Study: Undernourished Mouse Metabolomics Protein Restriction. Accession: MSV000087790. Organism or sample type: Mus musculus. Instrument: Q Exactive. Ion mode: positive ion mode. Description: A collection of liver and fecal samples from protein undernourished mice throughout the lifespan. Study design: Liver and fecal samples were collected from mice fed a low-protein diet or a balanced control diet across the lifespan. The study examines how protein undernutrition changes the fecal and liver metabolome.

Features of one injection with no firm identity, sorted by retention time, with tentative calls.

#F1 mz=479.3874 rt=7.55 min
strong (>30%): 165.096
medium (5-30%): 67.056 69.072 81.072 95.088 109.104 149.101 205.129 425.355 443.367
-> Mass differences fit 2 H2O to 443.367, 3 H2O to 425.355.

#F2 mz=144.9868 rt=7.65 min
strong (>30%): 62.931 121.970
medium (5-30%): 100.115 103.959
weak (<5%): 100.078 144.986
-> Likely inorganic or metal-containing ion.

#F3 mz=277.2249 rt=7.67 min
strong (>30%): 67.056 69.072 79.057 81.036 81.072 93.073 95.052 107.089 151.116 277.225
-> Not annotated.

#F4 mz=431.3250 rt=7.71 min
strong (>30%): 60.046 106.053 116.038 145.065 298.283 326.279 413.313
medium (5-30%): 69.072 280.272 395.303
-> Mass differences fit H2O to 413.313, 2 H2O to 395.303.

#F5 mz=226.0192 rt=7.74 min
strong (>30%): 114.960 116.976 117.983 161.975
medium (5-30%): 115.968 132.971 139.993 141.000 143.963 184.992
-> Likely inorganic or metal-containing ion.

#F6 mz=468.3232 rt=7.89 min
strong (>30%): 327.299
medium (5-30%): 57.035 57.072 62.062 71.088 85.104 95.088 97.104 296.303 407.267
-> Formula candidates: C28H42N3O3+, score 0.12.

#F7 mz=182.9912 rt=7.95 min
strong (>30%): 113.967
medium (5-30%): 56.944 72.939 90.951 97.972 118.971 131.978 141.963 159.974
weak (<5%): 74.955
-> Likely inorganic or metal-containing ion.

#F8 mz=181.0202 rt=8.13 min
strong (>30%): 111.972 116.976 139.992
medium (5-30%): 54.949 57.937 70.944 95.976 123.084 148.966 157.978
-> Likely inorganic or metal-containing ion.

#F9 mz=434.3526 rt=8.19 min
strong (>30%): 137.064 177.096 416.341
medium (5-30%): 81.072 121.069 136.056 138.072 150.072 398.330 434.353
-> Mass differences fit H2O to 416.341, 2 H2O to 398.330.

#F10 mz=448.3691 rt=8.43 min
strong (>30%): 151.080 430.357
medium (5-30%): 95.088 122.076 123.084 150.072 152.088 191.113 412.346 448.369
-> Mass differences fit H2O to 430.357, 2 H2O to 412.346.

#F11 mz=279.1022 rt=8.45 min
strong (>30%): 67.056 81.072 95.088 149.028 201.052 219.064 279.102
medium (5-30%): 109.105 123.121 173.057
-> Best ion formula, uncertain: C18H15O3+. A better scan would help confirm this. Much of the strong signal is not assigned to this ion.

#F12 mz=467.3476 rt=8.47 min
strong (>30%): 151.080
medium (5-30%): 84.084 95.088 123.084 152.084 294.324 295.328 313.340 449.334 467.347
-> Best ion formula, uncertain: C29H48NaO3+. Another ion of the same compound would help confirm this. Much of the strong signal is not assigned to this ion.

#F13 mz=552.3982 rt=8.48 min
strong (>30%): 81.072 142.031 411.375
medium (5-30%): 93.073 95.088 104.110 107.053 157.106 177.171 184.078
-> Best ion formula, uncertain: C28H57NO7P+. What was isolated is the M+2 isotope of that ion.

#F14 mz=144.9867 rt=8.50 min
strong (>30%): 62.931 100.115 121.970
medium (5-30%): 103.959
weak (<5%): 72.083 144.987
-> Likely inorganic or metal-containing ion.

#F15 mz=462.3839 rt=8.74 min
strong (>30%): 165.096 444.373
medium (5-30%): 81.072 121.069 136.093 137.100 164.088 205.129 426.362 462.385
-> Mass differences fit H2O to 444.373, 2 H2O to 426.362.

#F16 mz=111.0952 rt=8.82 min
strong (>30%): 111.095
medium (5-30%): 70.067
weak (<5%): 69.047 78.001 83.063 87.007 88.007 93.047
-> Mass differences fit C2H4 to 83.063.

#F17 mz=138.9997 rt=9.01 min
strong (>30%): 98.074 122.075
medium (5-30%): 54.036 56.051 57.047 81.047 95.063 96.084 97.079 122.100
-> Likely inorganic or metal-containing ion. A better scan would help confirm this.

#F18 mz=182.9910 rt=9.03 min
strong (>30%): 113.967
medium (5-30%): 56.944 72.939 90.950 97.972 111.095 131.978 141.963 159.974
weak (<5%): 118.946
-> Likely inorganic or metal-containing ion.

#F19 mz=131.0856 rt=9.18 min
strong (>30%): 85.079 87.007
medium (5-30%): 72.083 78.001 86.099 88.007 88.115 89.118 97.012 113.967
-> Best ion formula, uncertain: C10H11+. May be an in-source fragment.

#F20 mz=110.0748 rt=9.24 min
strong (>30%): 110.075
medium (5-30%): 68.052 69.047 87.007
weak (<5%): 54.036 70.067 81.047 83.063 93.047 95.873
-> Mass differences fit NH3 to 93.047, HCN to 83.063.

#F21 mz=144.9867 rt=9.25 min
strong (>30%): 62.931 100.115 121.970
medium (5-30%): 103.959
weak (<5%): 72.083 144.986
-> Likely inorganic or metal-containing ion.

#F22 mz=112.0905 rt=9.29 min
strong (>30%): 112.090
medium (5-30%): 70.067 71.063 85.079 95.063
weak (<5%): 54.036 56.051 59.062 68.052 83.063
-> Mass differences fit NH3 to 95.063, HCN to 85.079.

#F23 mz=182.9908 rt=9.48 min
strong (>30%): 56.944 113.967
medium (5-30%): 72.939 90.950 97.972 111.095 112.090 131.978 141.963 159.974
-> Likely inorganic or metal-containing ion.

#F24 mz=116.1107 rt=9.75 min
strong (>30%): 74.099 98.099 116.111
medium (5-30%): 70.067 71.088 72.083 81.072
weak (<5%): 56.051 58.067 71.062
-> Mass differences fit H2O to 98.099, H2O + NH3 to 81.072.

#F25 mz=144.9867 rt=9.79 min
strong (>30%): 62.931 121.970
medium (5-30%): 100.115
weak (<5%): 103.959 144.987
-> Likely inorganic or metal-containing ion.

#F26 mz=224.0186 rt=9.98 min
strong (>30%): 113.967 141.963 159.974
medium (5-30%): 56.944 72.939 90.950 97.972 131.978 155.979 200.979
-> Likely inorganic or metal-containing ion.

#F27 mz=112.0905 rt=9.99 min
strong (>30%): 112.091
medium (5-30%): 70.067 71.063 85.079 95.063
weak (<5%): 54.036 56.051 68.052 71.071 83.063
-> Mass differences fit NH3 to 95.063, HCN to 85.079.

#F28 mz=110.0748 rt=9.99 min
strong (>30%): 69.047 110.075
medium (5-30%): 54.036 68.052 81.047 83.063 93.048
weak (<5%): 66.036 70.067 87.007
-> Mass differences fit NH3 to 93.048, HCN to 83.063.
